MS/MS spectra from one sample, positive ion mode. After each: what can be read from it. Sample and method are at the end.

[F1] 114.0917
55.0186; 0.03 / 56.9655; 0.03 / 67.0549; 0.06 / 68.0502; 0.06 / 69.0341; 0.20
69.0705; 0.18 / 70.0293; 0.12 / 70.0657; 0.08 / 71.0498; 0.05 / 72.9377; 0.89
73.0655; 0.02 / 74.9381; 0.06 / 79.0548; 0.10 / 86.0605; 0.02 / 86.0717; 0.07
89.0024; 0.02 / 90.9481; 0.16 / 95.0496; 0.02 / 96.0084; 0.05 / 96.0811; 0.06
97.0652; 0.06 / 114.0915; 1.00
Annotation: C6H12NO+; most likely C6H11NO as [M+H]+. No structure assigned. RT = 104 s

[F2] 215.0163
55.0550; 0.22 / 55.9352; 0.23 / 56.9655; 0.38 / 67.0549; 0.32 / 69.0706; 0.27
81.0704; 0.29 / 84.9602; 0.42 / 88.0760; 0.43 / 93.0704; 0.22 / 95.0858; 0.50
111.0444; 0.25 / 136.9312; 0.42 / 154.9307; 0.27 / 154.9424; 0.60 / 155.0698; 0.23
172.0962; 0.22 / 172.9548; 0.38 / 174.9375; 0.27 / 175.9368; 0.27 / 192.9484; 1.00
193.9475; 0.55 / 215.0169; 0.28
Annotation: No confident match or formula. RT = 102 s

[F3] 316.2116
57.0705; 0.07 <C4H9+> / 67.0549; 0.06 <C5H7+> / 70.0657; 0.05 <C4H8N+> / 71.0054; 0.06 / 81.0703; 0.17 <C6H9+>
84.0812; 0.28 <C5H10N+> / 84.9600; 0.08 / 85.0650; 0.08 <C5H9O+> / 86.0971; 0.07 <C5H12N+> / 99.0442; 0.24 <C5H7O2+>
102.0917; 0.25 <C5H12NO+> / 115.0391; 0.21 <C5H7O3+> / 136.9309; 0.16 / 154.9412; 0.06 / 159.0652; 0.32 <C7H11O4+>
172.9523; 0.05 / 176.0906; 0.08 / 179.0334; 0.14 / 216.1227; 0.59 <C10H18NO4+> / 293.8606; 0.05
294.0675; 0.08 / 316.2114; 1.00 <C16H30NO5+ precursor>
Annotation: C16H30NO5+; most likely C16H29NO5 as [M+H]+. No structure assigned. RT = 104 s.
Ranked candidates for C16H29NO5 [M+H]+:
- COC(=O)CCC(=O)OCCN1C(C)(C)CC(O)CC1(C)C, p=39%
- C=C(CC(=O)OC)OOCCN1C(C)(C)CC(O)CC1(C)C, p=23%
- something else, p=38%

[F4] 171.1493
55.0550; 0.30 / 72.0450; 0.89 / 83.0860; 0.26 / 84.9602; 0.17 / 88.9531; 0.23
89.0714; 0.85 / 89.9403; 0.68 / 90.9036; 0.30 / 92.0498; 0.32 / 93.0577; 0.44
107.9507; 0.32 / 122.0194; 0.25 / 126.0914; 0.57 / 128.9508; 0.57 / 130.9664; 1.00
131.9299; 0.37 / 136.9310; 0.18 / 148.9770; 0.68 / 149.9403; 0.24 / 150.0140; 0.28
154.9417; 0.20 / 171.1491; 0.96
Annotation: Best ion formula, uncertain: C9H19N2O+. This scan alone may not settle the call. RT = 103 s

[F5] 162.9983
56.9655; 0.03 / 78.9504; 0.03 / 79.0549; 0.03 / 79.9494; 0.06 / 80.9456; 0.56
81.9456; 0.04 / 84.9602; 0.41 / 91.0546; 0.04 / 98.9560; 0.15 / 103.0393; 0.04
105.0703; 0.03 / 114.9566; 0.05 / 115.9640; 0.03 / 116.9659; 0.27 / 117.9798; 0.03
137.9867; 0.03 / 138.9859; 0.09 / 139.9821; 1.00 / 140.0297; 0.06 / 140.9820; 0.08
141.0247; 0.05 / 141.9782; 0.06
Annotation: Reads as inorganic or metal-containing ion. RT = 103 s

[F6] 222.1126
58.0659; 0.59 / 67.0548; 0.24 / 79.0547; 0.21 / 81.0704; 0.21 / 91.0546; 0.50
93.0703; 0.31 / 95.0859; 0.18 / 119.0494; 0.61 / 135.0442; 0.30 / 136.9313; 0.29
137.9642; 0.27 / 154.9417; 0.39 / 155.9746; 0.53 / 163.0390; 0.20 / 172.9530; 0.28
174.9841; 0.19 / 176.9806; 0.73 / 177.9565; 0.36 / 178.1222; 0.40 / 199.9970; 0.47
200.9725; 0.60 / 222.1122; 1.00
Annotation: Composition C12H16NO3+; not identified further. This scan alone may not settle the call. RT = 104 s

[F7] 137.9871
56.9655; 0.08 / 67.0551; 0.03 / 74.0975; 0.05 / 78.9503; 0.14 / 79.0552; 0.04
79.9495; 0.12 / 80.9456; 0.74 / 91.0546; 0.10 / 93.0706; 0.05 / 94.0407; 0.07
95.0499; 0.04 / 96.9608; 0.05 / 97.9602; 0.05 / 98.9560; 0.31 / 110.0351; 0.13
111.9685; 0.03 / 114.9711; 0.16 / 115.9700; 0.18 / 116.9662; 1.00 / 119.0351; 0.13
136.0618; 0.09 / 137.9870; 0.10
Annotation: Reads as inorganic or metal-containing ion. This scan alone may not settle the call. RT = 105 s

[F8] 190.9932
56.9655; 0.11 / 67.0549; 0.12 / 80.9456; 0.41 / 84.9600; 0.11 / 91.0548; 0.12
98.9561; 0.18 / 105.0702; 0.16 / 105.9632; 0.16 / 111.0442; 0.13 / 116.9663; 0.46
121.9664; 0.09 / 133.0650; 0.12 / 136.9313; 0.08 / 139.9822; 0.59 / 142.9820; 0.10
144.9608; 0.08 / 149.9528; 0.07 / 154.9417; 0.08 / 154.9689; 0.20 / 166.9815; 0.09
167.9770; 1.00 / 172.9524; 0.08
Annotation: Reads as inorganic or metal-containing ion. RT = 103 s

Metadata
Organism or sample type: Mus musculus
MS platform: Q Exactive
Extract: methanol-water (1:1)
Method: C8 column, positive mode, Q Exactive
Material: heart slices
Latitude and longitude as deposited: 35.19 N, 97.44 W
Study: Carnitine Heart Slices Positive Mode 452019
